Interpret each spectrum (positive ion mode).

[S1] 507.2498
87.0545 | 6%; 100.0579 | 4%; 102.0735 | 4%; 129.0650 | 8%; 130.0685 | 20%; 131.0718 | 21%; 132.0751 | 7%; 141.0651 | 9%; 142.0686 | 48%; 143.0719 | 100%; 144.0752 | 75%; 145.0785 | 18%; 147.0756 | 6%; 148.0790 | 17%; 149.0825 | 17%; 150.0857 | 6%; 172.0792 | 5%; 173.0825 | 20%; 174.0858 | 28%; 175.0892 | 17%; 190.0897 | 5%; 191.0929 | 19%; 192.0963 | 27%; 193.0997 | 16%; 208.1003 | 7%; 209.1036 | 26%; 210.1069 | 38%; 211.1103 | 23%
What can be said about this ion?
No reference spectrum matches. No confident formula. Small ions: 173.0825 C9H9N4+, 149.0825 C7H9N4+. Retention 151 s.

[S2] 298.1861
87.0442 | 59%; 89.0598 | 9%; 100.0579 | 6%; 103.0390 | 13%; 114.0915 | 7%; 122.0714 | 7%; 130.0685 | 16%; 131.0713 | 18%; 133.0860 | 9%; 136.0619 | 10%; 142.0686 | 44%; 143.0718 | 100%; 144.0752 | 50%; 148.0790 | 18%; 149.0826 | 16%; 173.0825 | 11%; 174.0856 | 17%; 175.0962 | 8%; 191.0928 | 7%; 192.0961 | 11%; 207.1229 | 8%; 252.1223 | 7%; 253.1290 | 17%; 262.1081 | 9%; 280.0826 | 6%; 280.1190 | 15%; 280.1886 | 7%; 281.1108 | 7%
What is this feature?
The ion is C12H28NO7+. A better scan would help confirm this. Retention 154 s.

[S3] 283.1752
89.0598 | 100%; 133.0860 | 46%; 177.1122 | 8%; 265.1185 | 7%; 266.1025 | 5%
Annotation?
[M+H]+ of C12H26O7, probably Hexaethylene glycol, OCCOCCOCCOCCOCCOCCO. Likely class: Organooxygen compounds. Retention 155 s.
Annotated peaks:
  89.0598 = C4H9O2+ (*CCOCCO)
  133.0860 = C6H13O3+ (*CCOCCOCCO)
  177.1122 = C8H17O4+ (*CCOCCOCCOCCO)
Structure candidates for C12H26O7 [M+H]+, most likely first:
  83% Hexaethylene glycol, OCCOCCOCCOCCOCCOCCO
  17% other

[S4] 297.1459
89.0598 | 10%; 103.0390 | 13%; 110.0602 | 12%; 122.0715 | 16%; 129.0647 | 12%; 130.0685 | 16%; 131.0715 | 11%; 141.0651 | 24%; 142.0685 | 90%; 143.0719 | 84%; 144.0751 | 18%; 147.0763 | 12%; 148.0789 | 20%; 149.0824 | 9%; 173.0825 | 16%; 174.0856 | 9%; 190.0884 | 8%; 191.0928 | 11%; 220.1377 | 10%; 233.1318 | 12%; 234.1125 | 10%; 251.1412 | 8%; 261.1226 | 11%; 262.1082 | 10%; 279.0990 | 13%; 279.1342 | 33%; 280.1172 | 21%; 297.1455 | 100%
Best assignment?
The ion is C14H21N2O5+. A better scan would help confirm this. Retention 156 s.

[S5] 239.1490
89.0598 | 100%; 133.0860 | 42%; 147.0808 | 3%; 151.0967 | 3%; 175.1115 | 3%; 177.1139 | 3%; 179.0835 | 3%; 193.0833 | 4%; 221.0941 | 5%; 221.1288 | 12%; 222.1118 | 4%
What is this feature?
[M+H]+ of C10H22O6, probably pentaethylene glycol, OCCOCCOCCOCCOCCO. Likely class: Organooxygen compounds. Retention 157 s.
Annotated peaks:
  89.0598 = C4H9O2+ (*CCOCCO)
  133.0860 = C6H13O3+ (*CCOCCOCCO)
Structure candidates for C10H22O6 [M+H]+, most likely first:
  75% pentaethylene glycol, OCCOCCOCCOCCOCCO
  25% other

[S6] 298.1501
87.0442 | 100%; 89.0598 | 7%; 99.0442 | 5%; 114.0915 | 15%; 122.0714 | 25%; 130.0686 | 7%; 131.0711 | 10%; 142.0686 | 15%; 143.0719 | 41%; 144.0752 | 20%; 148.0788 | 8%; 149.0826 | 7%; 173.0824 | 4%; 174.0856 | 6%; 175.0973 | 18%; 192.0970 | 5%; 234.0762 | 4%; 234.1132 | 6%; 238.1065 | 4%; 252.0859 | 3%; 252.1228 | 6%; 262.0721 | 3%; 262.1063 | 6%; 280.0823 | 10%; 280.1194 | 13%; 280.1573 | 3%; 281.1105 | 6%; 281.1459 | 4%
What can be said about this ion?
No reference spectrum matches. No confident formula. Small ions: 149.0826 C7H9N4+, 122.0714 C6H8N3+, 114.0915 C6H12NO+, 89.0598 C4H9O2+, 87.0442 C4H7O2+. Retention 165 s.

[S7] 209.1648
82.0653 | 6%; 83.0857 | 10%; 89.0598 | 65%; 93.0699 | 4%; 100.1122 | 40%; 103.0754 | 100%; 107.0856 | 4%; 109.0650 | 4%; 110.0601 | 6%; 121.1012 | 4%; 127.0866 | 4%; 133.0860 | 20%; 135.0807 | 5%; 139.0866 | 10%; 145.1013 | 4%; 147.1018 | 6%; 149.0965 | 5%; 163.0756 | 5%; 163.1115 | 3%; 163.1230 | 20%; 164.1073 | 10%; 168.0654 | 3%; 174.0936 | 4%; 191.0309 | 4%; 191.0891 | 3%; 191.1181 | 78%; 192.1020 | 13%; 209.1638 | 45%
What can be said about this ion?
The ion is C12H21N2O+. A better scan would help confirm this. Retention 165 s.

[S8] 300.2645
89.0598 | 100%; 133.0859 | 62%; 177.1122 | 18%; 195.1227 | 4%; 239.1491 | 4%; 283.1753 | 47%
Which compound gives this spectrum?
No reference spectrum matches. No confident formula. Small ions: 89.0598 C4H9O2+. Possible markers: 89.0598 (polyethylene glycol unit). Retention 170 s.

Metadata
Source given for the study: environmental samples
Instrument: Q Exactive
Study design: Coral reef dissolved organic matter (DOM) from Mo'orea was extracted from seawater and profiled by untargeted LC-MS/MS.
Method: Q Exactive LC-MS/MS, PPL extract
Material: seawater DOM (PPL extract)
Setting: coral reef, Mo'orea
Data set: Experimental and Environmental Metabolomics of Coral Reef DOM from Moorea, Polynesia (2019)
